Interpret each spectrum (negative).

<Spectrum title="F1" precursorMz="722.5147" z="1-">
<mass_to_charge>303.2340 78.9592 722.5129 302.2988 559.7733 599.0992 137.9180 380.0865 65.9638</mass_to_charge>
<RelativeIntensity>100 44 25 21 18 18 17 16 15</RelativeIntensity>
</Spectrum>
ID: C41H73NO7P-; most likely C41H74NO7P as [M-H]-. No structure assigned. Class: Glycerophospholipids. Retention 14.5 min. Collision energy 40.
Fragment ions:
  78.9592 O3P-
  303.2340 C20H31O2-
  722.5129 precursor

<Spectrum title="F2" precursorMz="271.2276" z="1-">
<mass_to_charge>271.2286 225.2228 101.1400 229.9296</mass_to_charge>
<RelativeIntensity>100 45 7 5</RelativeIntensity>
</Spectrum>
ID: Best ion formula, uncertain: C16H31O3-. This scan alone may not settle the call. Retention 14.5 min. Collision energy 40.
Fragment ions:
  225.2228 C15H29O- loss of CH2O2
  271.2286 precursor

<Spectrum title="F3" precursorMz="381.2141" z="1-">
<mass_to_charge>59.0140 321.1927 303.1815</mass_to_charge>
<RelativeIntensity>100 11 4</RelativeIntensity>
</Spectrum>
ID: Best ion formula, uncertain: C17H33O9-. This scan alone may not settle the call. Retention 14.6 min. Collision energy 40.
Fragment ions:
  59.0140 C2H3O2-
  321.1927 C15H29O7- loss of C2H4O2

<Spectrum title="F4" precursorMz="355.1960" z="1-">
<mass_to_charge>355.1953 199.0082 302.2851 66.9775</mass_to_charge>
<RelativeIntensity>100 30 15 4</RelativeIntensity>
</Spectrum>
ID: C19H31O4S-; most likely C19H32O4S as [M-H]-. No structure assigned. This scan alone may not settle the call. Retention 14.6 min. Collision energy 40.
Fragment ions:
  199.0082 C8H7O4S-
  355.1953 precursor

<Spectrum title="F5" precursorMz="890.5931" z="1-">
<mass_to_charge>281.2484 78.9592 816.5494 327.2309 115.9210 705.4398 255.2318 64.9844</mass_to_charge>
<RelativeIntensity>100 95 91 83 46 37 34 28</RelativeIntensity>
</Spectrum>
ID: C50H85NO10P-; most likely C48H82NO8P as [M+CH3COO]-. No structure assigned. Class: Glycerophospholipids. Retention 14.6 min. Collision energy 40.
Fragment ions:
  78.9592 O3P-
  281.2484 C18H33O2-
  327.2309 C15H36O5P-
  705.4398 C39H64NO8P-•

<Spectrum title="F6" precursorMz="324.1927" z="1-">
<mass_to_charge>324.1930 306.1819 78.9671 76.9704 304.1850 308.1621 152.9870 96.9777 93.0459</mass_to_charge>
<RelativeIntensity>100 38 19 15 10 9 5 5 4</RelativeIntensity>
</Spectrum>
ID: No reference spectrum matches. Formula: undetermined. Precursor loses H2O to 306.1819. Retention 14.6 min. Collision energy 40.

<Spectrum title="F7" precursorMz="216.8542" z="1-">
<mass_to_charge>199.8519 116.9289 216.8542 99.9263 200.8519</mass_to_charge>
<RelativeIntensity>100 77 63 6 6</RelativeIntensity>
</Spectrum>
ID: Likely inorganic or metal-containing ion. Retention 14.6 min. Collision energy 40.

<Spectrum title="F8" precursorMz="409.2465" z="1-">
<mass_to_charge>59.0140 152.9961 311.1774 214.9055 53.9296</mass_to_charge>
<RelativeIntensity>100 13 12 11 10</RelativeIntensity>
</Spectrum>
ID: Best ion formula, uncertain: C19H37O9-. This scan alone may not settle the call. Retention 14.6 min. Collision energy 40.
Fragment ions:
  59.0140 C2H3O2-

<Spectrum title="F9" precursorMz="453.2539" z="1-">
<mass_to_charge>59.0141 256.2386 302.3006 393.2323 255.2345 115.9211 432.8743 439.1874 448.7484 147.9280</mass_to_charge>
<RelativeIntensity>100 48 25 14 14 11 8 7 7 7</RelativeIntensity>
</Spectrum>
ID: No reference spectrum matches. Formula: undetermined. Precursor loses C2H4O2 to 393.2323. Retention 14.6 min. Collision energy 40.

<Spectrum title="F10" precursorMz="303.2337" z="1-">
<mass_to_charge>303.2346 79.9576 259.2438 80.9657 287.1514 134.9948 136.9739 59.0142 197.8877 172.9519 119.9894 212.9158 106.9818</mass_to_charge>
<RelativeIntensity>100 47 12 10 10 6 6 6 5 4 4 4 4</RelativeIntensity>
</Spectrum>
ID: Ion formula C20H31O2-; adduct and structure open. May be an in-source fragment. Retention 14.6 min. Collision energy 40.

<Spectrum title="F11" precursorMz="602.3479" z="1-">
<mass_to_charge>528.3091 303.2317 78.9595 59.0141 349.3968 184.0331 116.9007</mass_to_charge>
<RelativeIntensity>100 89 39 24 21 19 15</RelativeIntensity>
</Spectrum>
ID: Best ion formula, uncertain: C30H53NO9P-. Retention 14.6 min. Collision energy 40.

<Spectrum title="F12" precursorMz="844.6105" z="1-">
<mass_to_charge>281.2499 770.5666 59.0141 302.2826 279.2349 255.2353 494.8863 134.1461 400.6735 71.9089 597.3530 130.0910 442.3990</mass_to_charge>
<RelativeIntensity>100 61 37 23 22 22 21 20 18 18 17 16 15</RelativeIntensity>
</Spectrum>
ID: Best ion formula, uncertain: C46H87NO10P-. This scan alone may not settle the call. Retention 14.6 min. Collision energy 40.

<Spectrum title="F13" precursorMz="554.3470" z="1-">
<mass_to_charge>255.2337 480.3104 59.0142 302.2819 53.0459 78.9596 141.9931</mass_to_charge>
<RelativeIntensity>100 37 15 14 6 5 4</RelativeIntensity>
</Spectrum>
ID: Likely the lipid LPC 16:0 (C24H50NO7P, [M+CH3COO]-). Retention 14.6 min. Collision energy 40.
Fragment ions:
  59.0142 C2H3O2-
  78.9596 O3P-
  255.2337 C16H31O2-
  480.3104 C23H47NO7P- loss of C3H6O2

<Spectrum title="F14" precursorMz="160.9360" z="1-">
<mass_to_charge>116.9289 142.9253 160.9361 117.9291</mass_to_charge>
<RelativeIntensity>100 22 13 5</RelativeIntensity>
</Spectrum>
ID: Likely inorganic or metal-containing ion. Retention 14.6 min. Collision energy 40.

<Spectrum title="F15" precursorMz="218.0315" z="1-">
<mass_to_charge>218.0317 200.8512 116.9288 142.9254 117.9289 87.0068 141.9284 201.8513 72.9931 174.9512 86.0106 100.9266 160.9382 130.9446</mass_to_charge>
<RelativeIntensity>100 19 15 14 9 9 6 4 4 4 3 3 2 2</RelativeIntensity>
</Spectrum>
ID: Likely inorganic or metal-containing ion. Retention 14.6 min. Collision energy 40.

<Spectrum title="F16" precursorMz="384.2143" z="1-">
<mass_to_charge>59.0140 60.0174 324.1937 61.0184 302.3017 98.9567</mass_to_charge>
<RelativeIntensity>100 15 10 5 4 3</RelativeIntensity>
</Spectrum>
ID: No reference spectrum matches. Candidate ion formulas, none certain: C18H30N3O6- (49% of fragment height). Retention 14.6 min. Collision energy 40.

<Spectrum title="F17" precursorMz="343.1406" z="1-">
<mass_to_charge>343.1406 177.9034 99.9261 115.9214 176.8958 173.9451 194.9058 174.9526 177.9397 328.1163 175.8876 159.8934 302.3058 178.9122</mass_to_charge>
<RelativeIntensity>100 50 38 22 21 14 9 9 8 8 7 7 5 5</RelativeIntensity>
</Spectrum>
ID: Likely metal adduct ion. Retention 14.6 min. Collision energy 40.

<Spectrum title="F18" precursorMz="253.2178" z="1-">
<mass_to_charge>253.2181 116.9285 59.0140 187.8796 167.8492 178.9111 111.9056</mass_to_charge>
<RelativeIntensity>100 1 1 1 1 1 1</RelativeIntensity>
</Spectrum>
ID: Ion formula C16H29O2-; adduct and structure open. This scan alone may not settle the call. Retention 14.7 min. Collision energy 40.

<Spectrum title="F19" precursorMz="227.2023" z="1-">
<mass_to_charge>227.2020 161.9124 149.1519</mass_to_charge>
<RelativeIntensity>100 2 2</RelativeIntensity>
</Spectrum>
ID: Best ion formula, uncertain: C14H27O2-. This scan alone may not settle the call. Retention 14.7 min. Collision energy 40.

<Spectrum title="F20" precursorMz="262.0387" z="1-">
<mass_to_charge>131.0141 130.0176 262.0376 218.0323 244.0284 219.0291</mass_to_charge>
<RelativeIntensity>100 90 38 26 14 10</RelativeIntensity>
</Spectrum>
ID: Likely metal adduct ion. Retention 14.7 min. Collision energy 40.

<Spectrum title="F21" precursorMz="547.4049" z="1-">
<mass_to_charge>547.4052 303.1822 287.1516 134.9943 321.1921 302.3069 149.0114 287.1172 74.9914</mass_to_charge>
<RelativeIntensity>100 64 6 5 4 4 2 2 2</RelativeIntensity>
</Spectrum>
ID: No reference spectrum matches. Candidate ion formulas, none certain: C30H59O6S- (65% of fragment height). Retention 14.7 min. Collision energy 40.

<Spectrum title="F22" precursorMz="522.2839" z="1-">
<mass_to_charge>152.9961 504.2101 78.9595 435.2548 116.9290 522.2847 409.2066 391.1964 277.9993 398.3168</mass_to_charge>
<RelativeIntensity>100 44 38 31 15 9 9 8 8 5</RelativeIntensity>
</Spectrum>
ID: Likely the lipid LPS 18:1 (C24H46NO9P, [M-H]-). Retention 14.7 min. Collision energy 40.
Fragment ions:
  78.9595 O3P-
  152.9961 C3H6O5P-
  522.2847 precursor

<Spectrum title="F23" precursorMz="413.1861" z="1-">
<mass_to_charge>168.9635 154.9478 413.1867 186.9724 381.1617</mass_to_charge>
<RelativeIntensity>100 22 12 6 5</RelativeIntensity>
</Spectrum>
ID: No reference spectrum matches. Candidate ion formulas, none certain: C17H33O9S- (45% of fragment height). Retention 14.7 min. Collision energy 40.

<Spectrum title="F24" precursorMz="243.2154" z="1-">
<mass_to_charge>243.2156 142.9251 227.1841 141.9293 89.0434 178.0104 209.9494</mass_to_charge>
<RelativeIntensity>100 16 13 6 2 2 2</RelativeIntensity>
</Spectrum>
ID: Best ion formula, uncertain: C15H29O2-. What was isolated is the M+2 isotope of that ion. Retention 14.8 min. Collision energy 40.

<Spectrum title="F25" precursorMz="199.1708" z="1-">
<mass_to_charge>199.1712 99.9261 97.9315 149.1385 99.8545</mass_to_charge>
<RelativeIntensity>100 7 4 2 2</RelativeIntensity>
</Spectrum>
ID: Best ion formula, uncertain: C12H23O2-. This scan alone may not settle the call. Retention 14.8 min. Collision energy 40.

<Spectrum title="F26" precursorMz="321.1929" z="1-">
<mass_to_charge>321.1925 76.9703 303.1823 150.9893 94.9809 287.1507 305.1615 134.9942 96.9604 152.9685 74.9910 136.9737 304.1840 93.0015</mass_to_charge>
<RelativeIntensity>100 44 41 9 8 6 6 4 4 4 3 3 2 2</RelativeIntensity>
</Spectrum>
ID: Best ion formula, uncertain: C15H29O7-. This ion alone may not settle the call. Retention 14.8 min. Collision energy 40.
Fragment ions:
  134.9942 C3H3O6-
  136.9737 C2HO7-
  150.9893 C3H3O7-
  287.1507 C14H23O6- loss of CH6O
  303.1823 C15H27O6- loss of H2O
  305.1615 C14H25O7- loss of CH4
  321.1925 precursor

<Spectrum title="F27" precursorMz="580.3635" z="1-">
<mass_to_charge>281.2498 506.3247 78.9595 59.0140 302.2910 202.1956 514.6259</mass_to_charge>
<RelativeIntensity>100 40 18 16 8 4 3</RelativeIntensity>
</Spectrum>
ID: A weak lead: LPC 18:1, C26H52NO7P, [M+CH3COO]-. Retention 14.8 min. Collision energy 40.
Fragment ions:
  59.0140 C2H3O2-
  78.9595 O3P-
  281.2498 C18H33O2-

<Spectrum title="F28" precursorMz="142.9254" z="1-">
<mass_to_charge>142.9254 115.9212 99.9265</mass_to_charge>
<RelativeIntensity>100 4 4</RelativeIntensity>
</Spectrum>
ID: Best ion formula, uncertain: C3BrN2-. Retention 14.8 min. Collision energy 40.

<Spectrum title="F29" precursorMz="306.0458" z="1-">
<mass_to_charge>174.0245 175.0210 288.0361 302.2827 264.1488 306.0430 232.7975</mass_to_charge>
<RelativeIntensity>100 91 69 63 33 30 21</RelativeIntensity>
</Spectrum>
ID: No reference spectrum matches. Candidate ion formulas, none certain: C14H10ClFN3O2- (60% of fragment height). Precursor loses H2O to 288.0361. Retention 14.8 min. Collision energy 40.

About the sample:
Organism: Mus musculus
Acquired on: Thermo Q Exactive HF hybrid Orbitrap
Sample: genotype: wild type; material: anterior cingulate cortex; strain: FVB129 (wild-type control for FMR1); chromatography: Reversed phase; Thermo Hypersil GOLD aQ (100 x 2.1mm,1.9um); treatment: WT
Data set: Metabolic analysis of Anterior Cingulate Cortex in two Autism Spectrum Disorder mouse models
